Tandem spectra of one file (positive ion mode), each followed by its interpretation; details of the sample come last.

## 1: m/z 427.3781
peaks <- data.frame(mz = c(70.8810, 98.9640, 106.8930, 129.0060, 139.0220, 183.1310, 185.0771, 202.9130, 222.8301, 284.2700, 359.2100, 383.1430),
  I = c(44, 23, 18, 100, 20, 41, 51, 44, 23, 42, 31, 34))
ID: Ion formula probably C26H51O4+. This scan alone may not settle the call. Elutes at 750 s.

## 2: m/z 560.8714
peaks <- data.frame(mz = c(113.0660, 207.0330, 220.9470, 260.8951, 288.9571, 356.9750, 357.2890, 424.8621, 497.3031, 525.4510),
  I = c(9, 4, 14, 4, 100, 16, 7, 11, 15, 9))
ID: Likely inorganic or metal-containing ion. Confidence 0.65. Elutes at 735 s.

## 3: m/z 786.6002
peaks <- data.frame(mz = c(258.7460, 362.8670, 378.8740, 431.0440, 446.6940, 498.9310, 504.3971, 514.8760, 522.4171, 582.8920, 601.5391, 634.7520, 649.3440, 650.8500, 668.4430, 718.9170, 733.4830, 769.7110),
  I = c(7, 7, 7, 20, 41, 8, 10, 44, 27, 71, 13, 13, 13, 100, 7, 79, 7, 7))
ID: Ion formula probably C44H85NO8P+. Much of the strong signal is not assigned to this ion. Elutes at 741 s.

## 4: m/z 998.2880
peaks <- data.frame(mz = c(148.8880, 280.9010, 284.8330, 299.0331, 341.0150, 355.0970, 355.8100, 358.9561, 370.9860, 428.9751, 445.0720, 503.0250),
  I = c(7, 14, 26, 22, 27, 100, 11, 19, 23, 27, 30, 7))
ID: Likely siloxane background ion. This scan alone may not settle the call. Confidence 0.93. Elutes at 745 s.

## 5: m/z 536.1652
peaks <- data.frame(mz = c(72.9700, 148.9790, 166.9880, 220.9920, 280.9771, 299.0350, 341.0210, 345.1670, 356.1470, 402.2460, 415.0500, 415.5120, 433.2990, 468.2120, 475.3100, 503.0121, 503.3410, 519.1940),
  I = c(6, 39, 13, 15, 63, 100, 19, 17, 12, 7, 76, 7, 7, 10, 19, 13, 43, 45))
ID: Likely siloxane background ion. This scan alone may not settle the call. Confidence 0.93. Elutes at 746 s.

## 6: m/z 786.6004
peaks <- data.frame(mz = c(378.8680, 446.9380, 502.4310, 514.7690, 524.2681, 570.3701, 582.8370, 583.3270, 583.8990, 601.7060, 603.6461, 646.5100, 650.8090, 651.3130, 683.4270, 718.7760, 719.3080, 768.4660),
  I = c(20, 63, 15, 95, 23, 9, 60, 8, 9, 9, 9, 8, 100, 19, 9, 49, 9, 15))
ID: Ion formula probably C44H85NO8P+. Much of the strong signal is not assigned to this ion. Elutes at 751 s.

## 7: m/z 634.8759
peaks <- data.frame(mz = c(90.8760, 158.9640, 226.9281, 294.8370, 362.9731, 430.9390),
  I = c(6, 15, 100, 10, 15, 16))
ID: Likely inorganic or metal-containing ion. Confidence 0.65. Elutes at 740 s.

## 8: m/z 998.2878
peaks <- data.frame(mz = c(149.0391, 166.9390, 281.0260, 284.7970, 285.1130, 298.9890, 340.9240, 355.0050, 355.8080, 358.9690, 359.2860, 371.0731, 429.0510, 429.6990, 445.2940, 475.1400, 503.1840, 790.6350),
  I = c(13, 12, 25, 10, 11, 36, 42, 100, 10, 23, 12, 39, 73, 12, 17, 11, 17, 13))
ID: Likely siloxane background ion. This scan alone may not settle the call. Confidence 0.93. Elutes at 738 s.

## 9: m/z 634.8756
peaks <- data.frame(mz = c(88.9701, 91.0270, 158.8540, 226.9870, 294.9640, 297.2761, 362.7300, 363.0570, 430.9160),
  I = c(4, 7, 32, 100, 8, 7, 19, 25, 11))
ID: Likely inorganic or metal-containing ion. Confidence 0.65. Elutes at 732 s.

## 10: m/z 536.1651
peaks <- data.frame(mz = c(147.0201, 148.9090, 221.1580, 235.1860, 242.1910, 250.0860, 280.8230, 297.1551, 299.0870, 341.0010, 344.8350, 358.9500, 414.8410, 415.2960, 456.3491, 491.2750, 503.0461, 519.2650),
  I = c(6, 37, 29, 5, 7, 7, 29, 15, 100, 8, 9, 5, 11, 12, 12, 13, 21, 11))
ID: Likely siloxane background ion. This scan alone may not settle the call. Confidence 0.93. Elutes at 749 s.

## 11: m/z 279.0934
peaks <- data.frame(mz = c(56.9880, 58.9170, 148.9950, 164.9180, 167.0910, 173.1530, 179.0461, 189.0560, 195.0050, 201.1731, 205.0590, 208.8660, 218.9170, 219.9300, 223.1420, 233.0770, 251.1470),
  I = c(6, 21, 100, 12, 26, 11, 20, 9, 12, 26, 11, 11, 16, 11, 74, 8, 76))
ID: Fragments with one fitting formula: 167.0910 C6H15O5+. Elutes at 756 s.

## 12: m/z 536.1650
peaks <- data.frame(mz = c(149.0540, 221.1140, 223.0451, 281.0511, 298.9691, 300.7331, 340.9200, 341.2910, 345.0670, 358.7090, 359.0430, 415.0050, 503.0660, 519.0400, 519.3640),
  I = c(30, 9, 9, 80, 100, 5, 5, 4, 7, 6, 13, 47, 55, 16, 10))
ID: Likely siloxane background ion. This scan alone may not settle the call. Confidence 0.93. Elutes at 734 s.

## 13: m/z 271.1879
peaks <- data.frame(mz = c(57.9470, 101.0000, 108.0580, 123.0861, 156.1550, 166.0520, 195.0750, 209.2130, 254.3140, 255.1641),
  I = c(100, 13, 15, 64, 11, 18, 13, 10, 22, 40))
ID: Ion formula C13H28NaO4+; adduct and structure open. This ion alone may not settle the call. Much of the strong signal is not assigned to this ion. Elutes at 761 s.

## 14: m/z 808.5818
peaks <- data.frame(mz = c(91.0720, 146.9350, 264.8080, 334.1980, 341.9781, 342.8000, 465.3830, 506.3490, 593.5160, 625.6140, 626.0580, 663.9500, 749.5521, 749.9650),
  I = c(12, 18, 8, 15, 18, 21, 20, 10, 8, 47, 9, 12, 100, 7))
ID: Ion formula probably C44H84NNaO8P+. This ion alone may not settle the call. Elutes at 755 s.

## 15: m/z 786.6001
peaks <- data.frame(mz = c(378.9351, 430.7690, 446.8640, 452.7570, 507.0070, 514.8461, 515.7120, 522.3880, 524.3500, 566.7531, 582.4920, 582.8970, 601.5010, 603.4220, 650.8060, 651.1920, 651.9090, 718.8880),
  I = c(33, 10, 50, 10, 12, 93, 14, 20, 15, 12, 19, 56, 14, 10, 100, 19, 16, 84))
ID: Ion formula probably C44H85NO8P+. This scan alone may not settle the call. Much of the strong signal is not assigned to this ion. Elutes at 748 s.

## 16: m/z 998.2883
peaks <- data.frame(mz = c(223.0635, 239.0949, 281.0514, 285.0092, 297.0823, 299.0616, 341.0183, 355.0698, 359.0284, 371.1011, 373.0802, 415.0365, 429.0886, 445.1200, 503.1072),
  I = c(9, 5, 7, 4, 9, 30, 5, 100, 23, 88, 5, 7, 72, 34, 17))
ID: Likely siloxane background ion. Confidence 0.95. Elutes at 742 s.

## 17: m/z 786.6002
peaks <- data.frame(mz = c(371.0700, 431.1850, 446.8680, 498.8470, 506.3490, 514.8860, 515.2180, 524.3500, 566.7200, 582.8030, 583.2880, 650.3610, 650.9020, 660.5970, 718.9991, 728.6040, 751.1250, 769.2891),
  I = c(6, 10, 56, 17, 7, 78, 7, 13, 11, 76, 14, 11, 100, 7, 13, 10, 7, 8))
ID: Ion formula probably C44H85NO8P+. Much of the strong signal is not assigned to this ion. Elutes at 755 s.

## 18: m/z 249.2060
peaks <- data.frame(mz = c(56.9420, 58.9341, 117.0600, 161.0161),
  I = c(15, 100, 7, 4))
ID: Ion formula C13H29O4+; adduct and structure open. This scan alone may not settle the call. Much of the strong signal is not assigned to this ion. Elutes at 757 s.

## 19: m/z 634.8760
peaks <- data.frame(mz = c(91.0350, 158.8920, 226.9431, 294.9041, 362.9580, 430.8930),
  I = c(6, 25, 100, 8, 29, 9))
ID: Likely inorganic or metal-containing ion. Confidence 0.65. Elutes at 757 s.

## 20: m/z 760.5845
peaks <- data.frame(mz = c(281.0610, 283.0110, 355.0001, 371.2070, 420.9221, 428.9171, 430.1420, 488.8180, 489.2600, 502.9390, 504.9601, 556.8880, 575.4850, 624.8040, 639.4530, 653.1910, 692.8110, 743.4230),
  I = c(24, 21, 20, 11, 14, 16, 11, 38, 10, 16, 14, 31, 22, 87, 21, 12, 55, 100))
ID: Ion formula probably C42H83NO8P+. Much of the strong signal is not assigned to this ion. Elutes at 729 s.

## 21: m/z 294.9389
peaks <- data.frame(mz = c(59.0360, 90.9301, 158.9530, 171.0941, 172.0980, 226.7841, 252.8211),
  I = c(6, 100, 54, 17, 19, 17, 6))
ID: Likely inorganic or metal-containing ion. Confidence 0.65. Elutes at 757 s.

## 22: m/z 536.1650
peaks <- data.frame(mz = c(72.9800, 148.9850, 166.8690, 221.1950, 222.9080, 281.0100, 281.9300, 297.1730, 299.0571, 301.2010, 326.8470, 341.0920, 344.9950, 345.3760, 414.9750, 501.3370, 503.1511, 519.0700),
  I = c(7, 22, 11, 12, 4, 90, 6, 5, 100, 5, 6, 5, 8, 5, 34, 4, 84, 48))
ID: Likely siloxane background ion. This scan alone may not settle the call. Confidence 0.93. Elutes at 738 s.

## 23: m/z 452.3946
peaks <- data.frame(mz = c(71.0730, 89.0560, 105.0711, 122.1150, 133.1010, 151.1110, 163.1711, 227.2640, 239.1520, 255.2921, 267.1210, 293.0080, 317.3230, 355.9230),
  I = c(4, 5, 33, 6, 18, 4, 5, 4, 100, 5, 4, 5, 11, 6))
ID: Ion formula probably C24H54NO6+. This spectrum alone may not be enough to confirm it. Elutes at 742 s.

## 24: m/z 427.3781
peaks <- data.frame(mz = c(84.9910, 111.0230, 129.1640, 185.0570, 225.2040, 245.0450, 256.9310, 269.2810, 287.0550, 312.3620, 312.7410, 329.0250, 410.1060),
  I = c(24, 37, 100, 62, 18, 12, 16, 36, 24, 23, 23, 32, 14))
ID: Ion formula probably C26H51O4+. Elutes at 746 s.

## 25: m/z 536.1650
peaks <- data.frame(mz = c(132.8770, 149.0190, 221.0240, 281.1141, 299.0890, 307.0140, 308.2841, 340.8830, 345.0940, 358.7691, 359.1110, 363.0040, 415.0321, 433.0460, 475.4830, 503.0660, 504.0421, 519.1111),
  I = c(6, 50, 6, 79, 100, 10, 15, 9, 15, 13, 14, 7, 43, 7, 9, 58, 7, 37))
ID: Likely siloxane background ion. This scan alone may not settle the call. Confidence 0.93. Elutes at 742 s.

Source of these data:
Organism: Komagataella phaffii
MS platform: Orbitrap ID-X
Method: reverse phase, positive mode, MSn (MS3) on Orbitrap ID-X
Material: yeast cells
Project: Komagataella phaffii lipids RP IDX
Keywords: yeast, RP, lipids
